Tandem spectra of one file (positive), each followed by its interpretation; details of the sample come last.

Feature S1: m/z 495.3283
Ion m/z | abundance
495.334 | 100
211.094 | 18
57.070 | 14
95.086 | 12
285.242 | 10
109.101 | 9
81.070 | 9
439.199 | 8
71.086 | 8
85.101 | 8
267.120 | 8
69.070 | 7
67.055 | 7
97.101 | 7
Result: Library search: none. No formula scored well. Low-mass fragments fit 109.101 C8H13+, 97.101 C7H13+, 95.086 C7H11+, 85.101 C6H13+, 81.070 C6H9+, 71.086 C5H11+, 69.070 C5H9+, 67.055 C5H7+, 57.070 C4H9+. Retention 470 s.

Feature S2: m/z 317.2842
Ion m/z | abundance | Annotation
317.284 | 100 | C22H37O+ precursor
299.273 | 66 | C22H35+ (H2O lost)
95.086 | 42 | C7H11+
69.070 | 36 | C5H9+
133.101 | 30 | 
135.117 | 29 | C10H15+
81.070 | 29 | C6H9+
147.117 | 29 | C11H15+
273.258 | 28 | C20H33+ (C2H4O lost)
123.117 | 27 | C9H15+
109.101 | 25 | C8H13+
97.101 | 25 | C7H13+
121.101 | 24 | 
149.132 | 23 | C11H17+
Result: Tentatively the lipid FA 22:3 (C22H38O2, [M+H-H2O]+). Estimated probability 0.55. Retention 458 s.

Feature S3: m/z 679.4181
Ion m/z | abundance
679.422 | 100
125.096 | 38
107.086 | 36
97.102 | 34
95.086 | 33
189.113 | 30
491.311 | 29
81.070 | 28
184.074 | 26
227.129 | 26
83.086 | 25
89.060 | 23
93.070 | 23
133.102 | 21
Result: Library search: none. No formula scored well. Low-mass fragments fit 107.086 C8H11+, 97.102 C7H13+, 95.086 C7H11+, 93.070 C7H9+, 89.060 C4H9O2+, 83.086 C6H11+, 81.070 C6H9+. Often a marker: 89.060 (polyethylene glycol unit); isomers are possible. Retention 368 s.

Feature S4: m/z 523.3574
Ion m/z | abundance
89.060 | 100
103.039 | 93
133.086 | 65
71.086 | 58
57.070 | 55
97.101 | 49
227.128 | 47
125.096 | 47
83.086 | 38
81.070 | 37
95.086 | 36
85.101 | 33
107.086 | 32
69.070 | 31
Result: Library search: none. Ranked ion formulas (unconfirmed): C25H51N2O9+ (100% of fragment height). Low-mass fragments fit 107.086 C8H11+, 103.039 C4H7O3+, 97.101 C7H13+, 95.086 C7H11+, 89.060 C4H9O2+, 85.101 C6H13+, 83.086 C6H11+, 81.070 C6H9+, 71.086 C5H11+, 69.070 C5H9+, 57.070 C4H9+. Often a marker: 89.060 (polyethylene glycol unit); isomers are possible. Retention 440 s.

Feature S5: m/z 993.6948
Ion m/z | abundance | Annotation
89.060 | 100 | C4H9O2+
133.086 | 49 | 
71.086 | 31 | C5H11+
57.070 | 27 | C4H9+
87.044 | 27 | C4H7O2+
85.102 | 19 | C6H13+
117.091 | 13 | C6H13O2+
177.113 | 11 | C8H17O4+
73.065 | 10 | C4H9O+
131.070 | 6 | C6H11O3+
447.349 | 5 | C28H47O4+
183.212 | 4 | 
Result: Ion formula probably C49H101O19+. Estimated probability 0.61. Retention 427 s.
Possible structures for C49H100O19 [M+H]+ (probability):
  CCCCCCCCCCCCCOCCOCCOCCOCCOCCOCCOCCOCCOCCOCCOCCOCCOCCOCCOCCOCCOCCOCCO: 30%
  CC(C)CCCCCCCCCCOCCOCCOCCOCCOCCOCCOCCOCCOCCOCCOCCOCCOCCOCCOCCOCCOCCOCCO: 11%
  something else: 59%

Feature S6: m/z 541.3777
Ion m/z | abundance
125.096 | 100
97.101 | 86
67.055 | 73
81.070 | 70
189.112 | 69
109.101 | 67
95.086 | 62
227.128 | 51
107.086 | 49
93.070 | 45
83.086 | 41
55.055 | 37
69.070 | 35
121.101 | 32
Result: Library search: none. No formula scored well. Low-mass fragments fit 109.101 C8H13+, 107.086 C8H11+, 97.101 C7H13+, 95.086 C7H11+, 93.070 C7H9+, 83.086 C6H11+, 81.070 C6H9+, 69.070 C5H9+, 67.055 C5H7+, 55.055 C4H7+. Retention 371 s.

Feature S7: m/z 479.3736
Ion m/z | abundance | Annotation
207.100 | 100 | 
95.086 | 47 | C7H11+
123.078 | 45 | 
443.355 | 41 | C29H47O3+ (2 H2O lost)
81.070 | 38 | C6H9+
425.342 | 38 | C29H45O2+ (3 H2O lost)
69.070 | 35 | C5H9+
109.101 | 31 | C8H13+
57.070 | 29 | C4H9+
93.070 | 29 | C7H9+
71.086 | 27 | C5H11+
83.086 | 24 | C6H11+
121.101 | 23 | 
107.086 | 23 | C8H11+
Result: Ion C29H51O5+, likely [M+H]+ of C29H50O5; structure open. Estimated probability 0.85. Retention 467 s.

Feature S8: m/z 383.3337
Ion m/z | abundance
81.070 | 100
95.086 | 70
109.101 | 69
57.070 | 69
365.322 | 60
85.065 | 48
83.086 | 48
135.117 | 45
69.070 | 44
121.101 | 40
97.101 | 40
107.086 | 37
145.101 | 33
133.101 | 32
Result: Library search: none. Ranked ion formulas (unconfirmed): C24H47OS+ (94% of fragment height). Low-mass fragments fit 145.101 C11H13+, 135.117 C10H15+, 109.101 C8H13+, 107.086 C8H11+, 97.101 C7H13+, 95.086 C7H11+, 85.065 C5H9O+, 83.086 C6H11+, 81.070 C6H9+, 69.070 C5H9+, 57.070 C4H9+. Retention 460 s.

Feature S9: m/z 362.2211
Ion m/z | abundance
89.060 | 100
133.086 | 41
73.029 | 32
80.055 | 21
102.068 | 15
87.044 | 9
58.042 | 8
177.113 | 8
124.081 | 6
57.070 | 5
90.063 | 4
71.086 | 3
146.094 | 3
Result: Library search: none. No formula scored well. Low-mass fragments fit 89.060 C4H9O2+, 87.044 C4H7O2+, 73.029 C3H5O2+. Often a marker: 89.060 (polyethylene glycol unit); isomers are possible. Retention 427 s.

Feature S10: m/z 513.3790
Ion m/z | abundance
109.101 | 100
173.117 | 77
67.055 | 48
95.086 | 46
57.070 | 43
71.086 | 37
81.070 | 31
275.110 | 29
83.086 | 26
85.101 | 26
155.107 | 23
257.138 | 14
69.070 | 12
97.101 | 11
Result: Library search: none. Ranked ion formulas (unconfirmed): C29H53O7+ (91% of fragment height). The first would be C29H52O7 as [M+H]+. Under C29H53O7+: main product ions: 257.138 C13H21O5+, 173.117 C9H17O3+, 155.107 C9H15O2+, 109.101 C8H13+, 97.101 C7H13+, 95.086 C7H11+, 85.101 C6H13+, 83.086 C6H11+, 81.070 C6H9+, 71.086 C5H11+, 69.070 C5H9+, 67.055 C5H7+, 57.070 C4H9+. Retention 493 s.

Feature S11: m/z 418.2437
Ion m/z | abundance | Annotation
187.024 | 100 | C7H7O6+
141.019 | 55 | C6H5O4+
169.014 | 49 | C7H5O5+
215.019 | 47 | C8H7O7+
159.029 | 47 | C6H7O5+
89.060 | 45 | C4H9O2+
57.070 | 34 | C4H9+
271.082 | 28 | 
95.086 | 25 | C7H11+
71.086 | 24 | C5H11+
133.086 | 23 | 
81.070 | 18 | C6H9+
97.101 | 18 | C7H13+
69.070 | 17 | C5H9+
Result: Ion formula probably C20H36NO8+. This ion alone may not settle the call. Estimated probability 0.89. Retention 408 s.

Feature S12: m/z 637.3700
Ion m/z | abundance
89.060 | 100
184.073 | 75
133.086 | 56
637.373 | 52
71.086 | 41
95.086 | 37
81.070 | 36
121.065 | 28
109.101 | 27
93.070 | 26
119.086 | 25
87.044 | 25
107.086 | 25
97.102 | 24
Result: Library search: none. Ranked ion formulas (unconfirmed): C33H53N2O10+ (96% of fragment height). Low-mass fragments fit 121.065 C8H9O+, 119.086 C9H11+, 109.101 C8H13+, 107.086 C8H11+, 97.102 C7H13+, 95.086 C7H11+, 93.070 C7H9+, 89.060 C4H9O2+, 87.044 C4H7O2+, 81.070 C6H9+, 71.086 C5H11+. Often a marker: 89.060 (polyethylene glycol unit); isomers are possible. Retention 384 s.

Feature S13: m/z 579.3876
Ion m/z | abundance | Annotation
262.995 | 100 | 
180.990 | 86 | 
89.060 | 50 | 
235.000 | 44 | 
95.086 | 38 | C7H11+
187.133 | 36 | C10H19O3+
109.101 | 32 | C8H13+
107.086 | 31 | C8H11+
57.070 | 29 | C4H9+
71.086 | 28 | C5H11+
244.985 | 24 | 
105.070 | 22 | C8H9+
219.006 | 14 | 
81.070 | 14 | C6H9+
Result: Ion formula probably C31H56NaO8+. This scan alone may not settle the call. Estimated probability 0.76. Retention 493 s.

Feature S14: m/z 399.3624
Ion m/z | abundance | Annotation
399.364 | 100 | C28H47O+ precursor
380.316 | 90 | 
381.354 | 79 | C28H45+ (H2O lost)
95.086 | 70 | C7H11+
159.117 | 67 | C12H15+
81.070 | 58 | C6H9+
109.101 | 51 | C8H13+
83.086 | 39 | C6H11+
133.101 | 38 | 
57.070 | 37 | C4H9+
71.086 | 35 | C5H11+
107.086 | 35 | C8H11+
147.117 | 33 | C11H15+
105.070 | 33 | C8H9+
Result: Composition C28H47O+; not identified further. Estimated probability 1.00. Retention 494 s.

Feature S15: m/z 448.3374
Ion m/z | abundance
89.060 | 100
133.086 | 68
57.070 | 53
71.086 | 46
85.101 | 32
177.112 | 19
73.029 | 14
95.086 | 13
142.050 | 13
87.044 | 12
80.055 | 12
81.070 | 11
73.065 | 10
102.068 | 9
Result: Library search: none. Ranked ion formulas (unconfirmed): C22H46N3O6+ (96% of fragment height). Low-mass fragments fit 142.050 C6H8NO3+, 95.086 C7H11+, 89.060 C4H9O2+, 87.044 C4H7O2+, 85.101 C6H13+, 81.070 C6H9+, 73.065 C4H9O+, 73.029 C3H5O2+, 71.086 C5H11+, 57.070 C4H9+. Often a marker: 89.060 (polyethylene glycol unit); isomers are possible. Retention 430 s.

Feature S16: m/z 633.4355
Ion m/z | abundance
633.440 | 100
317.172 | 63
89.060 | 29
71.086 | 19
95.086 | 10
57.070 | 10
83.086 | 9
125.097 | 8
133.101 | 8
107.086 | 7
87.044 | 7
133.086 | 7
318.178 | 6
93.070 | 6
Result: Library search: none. No formula scored well. Low-mass fragments fit 107.086 C8H11+, 95.086 C7H11+, 93.070 C7H9+, 89.060 C4H9O2+, 87.044 C4H7O2+, 83.086 C6H11+, 71.086 C5H11+, 57.070 C4H9+. Often a marker: 89.060 (polyethylene glycol unit); isomers are possible. Retention 458 s.

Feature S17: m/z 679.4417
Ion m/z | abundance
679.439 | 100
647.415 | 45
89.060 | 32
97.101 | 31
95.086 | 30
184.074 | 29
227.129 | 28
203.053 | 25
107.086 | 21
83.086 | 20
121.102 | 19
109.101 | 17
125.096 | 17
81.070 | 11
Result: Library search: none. Ranked ion formulas (unconfirmed): C38H63O10+ (94% of fragment height). The first would be C38H62O10 as [M+H]+. Under C38H63O10+: fragments: 647.415 C37H59O9+, 227.129 C12H19O4+, 109.101 C8H13+, 107.086 C8H11+, 97.101 C7H13+, 95.086 C7H11+, 83.086 C6H11+, 81.070 C6H9+. Precursor loses CH4O to 647.415. Retention 464 s.

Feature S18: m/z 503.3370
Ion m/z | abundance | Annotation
107.086 | 100 | C8H11+
95.086 | 81 | C7H11+
81.070 | 68 | C6H9+
125.096 | 65 | 
83.086 | 60 | C6H11+
121.101 | 59 | 
93.070 | 58 | C7H9+
109.101 | 56 | C8H13+
119.086 | 55 | C9H11+
97.101 | 54 | C7H13+
105.070 | 50 | C8H9+
149.097 | 49 | C10H13O+
123.081 | 48 | 
69.070 | 48 | C5H9+
Result: Ion formula probably C30H47O6+. This scan alone may not settle the call. Estimated probability 0.77. Retention 369 s.

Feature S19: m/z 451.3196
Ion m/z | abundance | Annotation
191.180 | 100 | C14H23+
451.320 | 75 | C28H44NaO3+ precursor
95.086 | 70 | C7H11+
121.101 | 58 | 
147.117 | 50 | C11H15+
89.060 | 49 | 
135.117 | 48 | C10H15+
81.070 | 47 | C6H9+
159.117 | 47 | C12H15+
109.101 | 46 | C8H13+
173.133 | 43 | C13H17+
201.127 | 42 | C14H17O+
107.086 | 41 | C8H11+
103.039 | 41 | C4H7O3+
Result: Ion formula probably C28H44NaO3+. This ion alone may not settle the call. Estimated probability 0.64. Retention 449 s.

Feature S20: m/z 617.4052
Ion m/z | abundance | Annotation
154.086 | 100 | 
142.087 | 42 | 
89.060 | 32 | 
95.086 | 31 | C7H11+
125.096 | 29 | 
81.070 | 24 | C6H9+
109.102 | 23 | C8H13+
107.086 | 22 | C8H11+
93.070 | 22 | C7H9+
121.101 | 21 | 
133.086 | 21 | 
69.070 | 19 | C5H9+
87.044 | 13 | C4H7O2+
121.065 | 12 | C8H9O+
Result: Ion formula probably C36H57O8+. This ion alone may not settle the call. Estimated probability 0.78. Retention 383 s.

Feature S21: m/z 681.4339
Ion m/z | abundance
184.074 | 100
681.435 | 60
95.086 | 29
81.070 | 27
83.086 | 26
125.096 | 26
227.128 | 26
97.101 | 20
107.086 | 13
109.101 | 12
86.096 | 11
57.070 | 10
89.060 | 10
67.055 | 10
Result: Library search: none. No formula scored well. Low-mass fragments fit 109.101 C8H13+, 107.086 C8H11+, 97.101 C7H13+, 95.086 C7H11+, 89.060 C4H9O2+, 86.096 C5H12N+, 83.086 C6H11+, 81.070 C6H9+, 67.055 C5H7+, 57.070 C4H9+. Retention 440 s.

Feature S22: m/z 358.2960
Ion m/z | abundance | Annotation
76.040 | 100 | C2H6NO2+
95.086 | 16 | C7H11+
81.070 | 12 | C6H9+
83.086 | 12 | C6H11+
71.086 | 11 | C5H11+
107.086 | 10 | C8H11+
97.102 | 10 | C7H13+
201.128 | 9 | 
57.070 | 6 | C4H9+
109.101 | 6 | C8H13+
121.102 | 5 | 
317.209 | 5 | 
69.070 | 5 | C5H9+
159.116 | 5 | C12H15+
Result: Ion formula probably C20H40NO4+. Estimated probability 0.76. Retention 457 s.

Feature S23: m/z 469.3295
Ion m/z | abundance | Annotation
233.154 | 100 | C15H21O2+
95.086 | 84 | C7H11+
109.101 | 82 | C8H13+
81.070 | 76 | C6H9+
107.086 | 65 | C8H11+
469.331 | 63 | C30H45O4+ precursor
83.086 | 61 | C6H11+
121.102 | 56 | 
97.101 | 45 | C7H13+
69.070 | 45 | C5H9+
123.117 | 38 | C9H15+
93.070 | 37 | C7H9+
55.055 | 35 | C4H7+
125.096 | 35 | 
Result: Composition C30H45O4+; not identified further. This scan alone may not settle the call. Estimated probability 0.91. Retention 386 s.

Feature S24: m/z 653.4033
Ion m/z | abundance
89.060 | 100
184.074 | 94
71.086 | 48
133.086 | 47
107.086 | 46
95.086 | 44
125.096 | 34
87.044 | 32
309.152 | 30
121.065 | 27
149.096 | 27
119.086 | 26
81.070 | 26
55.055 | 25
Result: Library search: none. Ranked ion formulas (unconfirmed): C39H57O8+ (95% of fragment height). Low-mass fragments fit 121.065 C8H9O+, 119.086 C9H11+, 107.086 C8H11+, 95.086 C7H11+, 89.060 C4H9O2+, 87.044 C4H7O2+, 81.070 C6H9+, 71.086 C5H11+, 55.055 C4H7+. Often a marker: 89.060 (polyethylene glycol unit); isomers are possible. Retention 384 s.

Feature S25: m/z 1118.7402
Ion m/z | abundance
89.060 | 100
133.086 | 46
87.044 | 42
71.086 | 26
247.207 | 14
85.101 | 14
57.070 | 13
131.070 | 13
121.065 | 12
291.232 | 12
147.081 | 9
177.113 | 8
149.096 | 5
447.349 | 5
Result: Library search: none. No formula scored well. Low-mass fragments fit 121.065 C8H9O+, 89.060 C4H9O2+, 87.044 C4H7O2+, 85.101 C6H13+, 71.086 C5H11+, 57.070 C4H9+. Often a marker: 89.060 (polyethylene glycol unit); isomers are possible. Retention 402 s.

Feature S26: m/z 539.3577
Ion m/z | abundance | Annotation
125.096 | 100 | 
227.128 | 78 | C12H19O4+
97.101 | 74 | C7H13+
81.070 | 71 | C6H9+
107.086 | 66 | C8H11+
95.086 | 62 | C7H11+
83.086 | 55 | C6H11+
189.113 | 55 | C9H17O4+
67.055 | 54 | C5H7+
109.101 | 46 | C8H13+
121.101 | 44 | 
93.070 | 43 | C7H9+
79.055 | 40 | C6H7+
71.086 | 37 | C5H11+
Result: Ion formula probably C30H51O8+. Estimated probability 0.88. Retention 382 s.

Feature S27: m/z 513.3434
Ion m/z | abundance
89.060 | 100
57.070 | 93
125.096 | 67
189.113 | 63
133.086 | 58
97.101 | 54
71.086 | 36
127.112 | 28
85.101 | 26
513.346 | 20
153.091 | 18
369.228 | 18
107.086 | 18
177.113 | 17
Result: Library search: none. Ranked ion formulas (unconfirmed): C28H49O8+ (100% of fragment height). The first would be C28H48O8 as [M+H]+. Under C28H49O8+: peaks explained: 369.228 C20H33O6+, 189.113 C9H17O4+, 153.091 C9H13O2+, 127.112 C8H15O+, 107.086 C8H11+, 97.101 C7H13+, 85.101 C6H13+, 71.086 C5H11+, 57.070 C4H9+. Retention 407 s.

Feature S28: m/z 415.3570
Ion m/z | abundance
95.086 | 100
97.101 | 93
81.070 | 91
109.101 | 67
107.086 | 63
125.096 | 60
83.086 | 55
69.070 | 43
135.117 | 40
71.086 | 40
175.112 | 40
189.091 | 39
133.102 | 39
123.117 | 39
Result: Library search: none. Ranked ion formulas (unconfirmed): C28H47O2+ (96% of fragment height). Under C28H47O2+: main product ions: 189.091 C12H13O2+, 175.112 C12H15O+, 135.117 C10H15+, 123.117 C9H15+, 109.101 C8H13+, 107.086 C8H11+, 97.101 C7H13+, 95.086 C7H11+, 83.086 C6H11+, 81.070 C6H9+, 71.086 C5H11+, 69.070 C5H9+. Retention 449 s.

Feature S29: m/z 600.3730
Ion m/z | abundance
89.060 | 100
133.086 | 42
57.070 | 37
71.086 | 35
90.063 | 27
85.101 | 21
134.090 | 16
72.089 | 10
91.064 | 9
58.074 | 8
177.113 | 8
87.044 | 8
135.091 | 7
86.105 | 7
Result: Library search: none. Ranked ion formulas (unconfirmed): C31H54NO10+ (63% of fragment height). Low-mass fragments fit 89.060 C4H9O2+, 87.044 C4H7O2+, 85.101 C6H13+, 71.086 C5H11+, 57.070 C4H9+. Often a marker: 89.060 (polyethylene glycol unit); isomers are possible. Retention 433 s.

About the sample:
MS platform: Q Exactive
Run type: blank
Method: C18 RP-UHPLC Q Exactive positive
Study: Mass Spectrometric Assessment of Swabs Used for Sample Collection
Keywords: Swab, metabolomics, GNPS, feces
